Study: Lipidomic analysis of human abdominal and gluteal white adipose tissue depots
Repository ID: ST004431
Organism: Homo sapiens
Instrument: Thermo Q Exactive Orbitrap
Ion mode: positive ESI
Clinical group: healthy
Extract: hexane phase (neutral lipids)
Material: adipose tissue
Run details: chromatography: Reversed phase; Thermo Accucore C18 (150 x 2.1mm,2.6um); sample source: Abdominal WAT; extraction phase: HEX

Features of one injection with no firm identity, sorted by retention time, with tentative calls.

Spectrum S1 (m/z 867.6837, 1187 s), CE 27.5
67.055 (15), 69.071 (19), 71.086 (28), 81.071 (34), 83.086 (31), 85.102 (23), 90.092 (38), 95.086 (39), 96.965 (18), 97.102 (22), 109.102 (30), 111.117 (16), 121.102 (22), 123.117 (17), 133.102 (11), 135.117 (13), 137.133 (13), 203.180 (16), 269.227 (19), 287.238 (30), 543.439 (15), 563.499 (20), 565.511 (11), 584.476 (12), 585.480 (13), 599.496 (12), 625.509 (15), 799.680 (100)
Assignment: Ion formula C53H96KO6+; adduct and structure open. Class: Glycerolipids. Another ion of the same compound would help confirm this. (p = 0.92).
Peaks: 67.055 = C5H7+ | 69.071 = C5H9+ | 71.086 = C5H11+ | 81.071 = C6H9+ | 83.086 = C6H11+ | 85.102 = C6H13+ | 95.086 = C7H11+ | 97.102 = C7H13+ | 109.102 = C8H13+ | 111.117 = C8H15+ | 133.102 = C10H13+ | 203.180 = C15H23+ | 269.227 = C20H29+ | 287.238 = C20H31O+ | 563.499 = C38H68K+

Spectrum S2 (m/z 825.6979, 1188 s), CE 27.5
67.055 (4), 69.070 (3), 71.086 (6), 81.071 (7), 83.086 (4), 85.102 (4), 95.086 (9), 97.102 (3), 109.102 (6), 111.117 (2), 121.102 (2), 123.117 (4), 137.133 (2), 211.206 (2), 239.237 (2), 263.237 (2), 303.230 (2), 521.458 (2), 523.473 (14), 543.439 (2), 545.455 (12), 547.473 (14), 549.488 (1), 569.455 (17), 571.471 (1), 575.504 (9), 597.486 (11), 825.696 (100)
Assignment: Likely formula C51H94O6 ([M+Na]+, ion C51H94NaO6+). Class: Glycerolipids. (p = 0.83).
Peaks: 67.055 = C5H7+ | 69.070 = C5H9+ | 71.086 = C5H11+ | 81.071 = C6H9+ | 83.086 = C6H11+ | 85.102 = C6H13+ | 95.086 = C7H11+ | 97.102 = C7H13+ | 109.102 = C8H13+ | 111.117 = C8H15+ | 211.206 = C14H27O+ | 239.237 = C16H31O+ | 263.237 = C18H31O+ | 303.230 = C18H32NaO2+ | 543.439 = C33H60NaO4+ | 545.455 = C33H62NaO4+ | 549.488 = C33H66NaO4+ | 569.455 = C35H62NaO4+ | 571.471 = C35H64NaO4+ | 597.486 = C37H66NaO4+ | 825.696 = C51H94NaO6+ precursor

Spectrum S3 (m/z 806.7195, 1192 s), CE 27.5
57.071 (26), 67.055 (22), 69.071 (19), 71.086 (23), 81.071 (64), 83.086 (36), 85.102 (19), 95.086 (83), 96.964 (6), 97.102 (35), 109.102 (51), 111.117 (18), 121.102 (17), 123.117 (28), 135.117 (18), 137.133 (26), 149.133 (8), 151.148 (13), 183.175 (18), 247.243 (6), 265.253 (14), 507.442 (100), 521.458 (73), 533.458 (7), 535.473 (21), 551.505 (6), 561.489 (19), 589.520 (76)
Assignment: Small ions: 151.148 C11H19+, 111.117 C8H15+, 109.102 C8H13+, 97.102 C7H13+, 95.086 C7H11+, 85.102 C6H13+, 83.086 C6H11+, 81.071 C6H9+, 71.086 C5H11+, 69.071 C5H9+, 67.055 C5H7+, 57.071 C4H9+.

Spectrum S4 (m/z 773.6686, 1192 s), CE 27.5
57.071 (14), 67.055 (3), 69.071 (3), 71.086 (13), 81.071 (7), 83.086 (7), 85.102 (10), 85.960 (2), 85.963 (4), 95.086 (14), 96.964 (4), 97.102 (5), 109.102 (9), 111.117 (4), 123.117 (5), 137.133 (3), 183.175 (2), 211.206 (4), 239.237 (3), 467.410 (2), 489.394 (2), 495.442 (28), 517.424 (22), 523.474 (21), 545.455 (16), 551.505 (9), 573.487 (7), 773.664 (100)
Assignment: Likely formula C47H90O6 ([M+Na]+, ion C47H90NaO6+). Class: Glycerolipids. (p = 0.88).
Peaks: 57.071 = C4H9+ | 67.055 = C5H7+ | 69.071 = C5H9+ | 71.086 = C5H11+ | 81.071 = C6H9+ | 83.086 = C6H11+ | 85.102 = C6H13+ | 95.086 = C7H11+ | 97.102 = C7H13+ | 109.102 = C8H13+ | 111.117 = C8H15+ | 183.175 = C12H23O+ | 211.206 = C14H27O+ | 239.237 = C16H31O+ | 489.394 = C29H54NaO4+ | 517.424 = C31H58NaO4+ | 545.455 = C33H62NaO4+ | 573.487 = C35H66NaO4+ | 773.664 = C47H90NaO6+ precursor

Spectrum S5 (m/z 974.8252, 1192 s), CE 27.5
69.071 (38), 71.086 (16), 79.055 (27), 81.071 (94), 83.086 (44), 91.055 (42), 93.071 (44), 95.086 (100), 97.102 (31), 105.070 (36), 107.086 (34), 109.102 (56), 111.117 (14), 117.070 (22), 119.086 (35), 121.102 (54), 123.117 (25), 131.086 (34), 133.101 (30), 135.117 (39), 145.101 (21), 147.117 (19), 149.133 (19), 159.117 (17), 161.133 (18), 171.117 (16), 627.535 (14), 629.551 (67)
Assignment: Small ions: 171.117 C13H15+, 161.133 C12H17+, 159.117 C12H15+, 147.117 C11H15+, 145.101 C11H13+, 133.101 C10H13+, 131.086 C10H11+, 119.086 C9H11+, 117.070 C9H9+, 111.117 C8H15+, 109.102 C8H13+, 107.086 C8H11+, 105.070 C8H9+, 97.102 C7H13+, 95.086 C7H11+, 93.071 C7H9+, 91.055 C7H7+, 83.086 C6H11+, 81.071 C6H9+, 79.055 C6H7+, 71.086 C5H11+, 69.071 C5H9+. Often a marker: 91.055 (benzyl or tropylium); isomers are possible.

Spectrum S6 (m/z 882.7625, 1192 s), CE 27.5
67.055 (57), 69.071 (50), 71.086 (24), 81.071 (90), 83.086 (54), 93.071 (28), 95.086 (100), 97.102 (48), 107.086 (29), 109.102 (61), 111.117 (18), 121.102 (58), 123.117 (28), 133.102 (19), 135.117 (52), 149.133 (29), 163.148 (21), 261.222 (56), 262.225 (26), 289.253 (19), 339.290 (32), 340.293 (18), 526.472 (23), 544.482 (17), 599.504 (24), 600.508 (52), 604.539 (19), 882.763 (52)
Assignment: Small ions: 163.148 C12H19+, 133.102 C10H13+, 111.117 C8H15+, 109.102 C8H13+, 107.086 C8H11+, 97.102 C7H13+, 95.086 C7H11+, 93.071 C7H9+, 83.086 C6H11+, 81.071 C6H9+, 71.086 C5H11+, 69.071 C5H9+, 67.055 C5H7+.

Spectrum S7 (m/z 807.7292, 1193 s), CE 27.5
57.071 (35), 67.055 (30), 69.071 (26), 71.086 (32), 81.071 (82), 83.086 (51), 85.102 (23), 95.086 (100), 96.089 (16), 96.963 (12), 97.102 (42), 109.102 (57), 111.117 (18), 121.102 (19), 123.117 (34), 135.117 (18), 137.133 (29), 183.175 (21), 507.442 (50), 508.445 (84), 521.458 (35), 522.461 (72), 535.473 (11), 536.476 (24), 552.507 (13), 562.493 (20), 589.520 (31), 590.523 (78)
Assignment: Best ion formula, uncertain: C50H96NO6+.

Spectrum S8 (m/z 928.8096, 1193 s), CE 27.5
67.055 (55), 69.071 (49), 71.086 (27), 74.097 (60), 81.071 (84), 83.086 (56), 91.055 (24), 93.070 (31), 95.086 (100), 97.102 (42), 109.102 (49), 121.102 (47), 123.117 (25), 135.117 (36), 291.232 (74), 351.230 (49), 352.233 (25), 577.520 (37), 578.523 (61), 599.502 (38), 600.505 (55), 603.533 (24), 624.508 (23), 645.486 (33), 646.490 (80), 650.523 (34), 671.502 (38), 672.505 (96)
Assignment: Small ions: 109.102 C8H13+, 97.102 C7H13+, 95.086 C7H11+, 93.070 C7H9+, 91.055 C7H7+, 83.086 C6H11+, 81.071 C6H9+, 74.097 C4H12N+, 71.086 C5H11+, 69.071 C5H9+, 67.055 C5H7+. Often a marker: 91.055 (benzyl or tropylium); isomers are possible. The spectrum may be mixed.
